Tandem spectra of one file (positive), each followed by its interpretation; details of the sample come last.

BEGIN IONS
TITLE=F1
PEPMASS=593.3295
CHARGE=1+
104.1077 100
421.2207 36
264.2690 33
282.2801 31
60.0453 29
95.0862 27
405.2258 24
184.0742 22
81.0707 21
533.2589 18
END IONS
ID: Fragments with one fitting formula: 104.1077 C5H14NO+, 95.0862 C7H11+, 81.0707 C6H9+, 60.0453 C2H6NO+. Often a marker: 104.1077 (choline); isomers are possible. RT = 13.9 min

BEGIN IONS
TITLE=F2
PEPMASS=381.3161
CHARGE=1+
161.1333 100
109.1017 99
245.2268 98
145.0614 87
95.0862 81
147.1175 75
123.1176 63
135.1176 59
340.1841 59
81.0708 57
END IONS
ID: Candidate ion formulas, none certain: C27H41O+, score 0.46. Fragments with one fitting formula: 161.1333 C12H17+, 147.1175 C11H15+, 145.0614 C5H9N2O3+, 135.1176 C10H15+, 123.1176 C9H15+, 109.1017 C8H13+, 95.0862 C7H11+, 81.0708 C6H9+. RT = 13.9 min

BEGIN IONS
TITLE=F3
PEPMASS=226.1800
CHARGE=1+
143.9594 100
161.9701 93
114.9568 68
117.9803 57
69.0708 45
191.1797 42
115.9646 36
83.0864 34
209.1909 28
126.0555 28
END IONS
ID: Best ion formula, uncertain: C13H24NO2+. The call may need more than this one scan. RT = 13.9 min

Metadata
Source given for the study: cereal vinegar sediment (food)
MS platform: Q Exactive HF-X
Method: positive mode, HSS T3, Q Exactive HF-X
Material: cereal vinegar sediment
Extract: 80% methanol
Title: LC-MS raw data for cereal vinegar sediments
Keywords: cereal vinegar sediment, LC-MS
Accession: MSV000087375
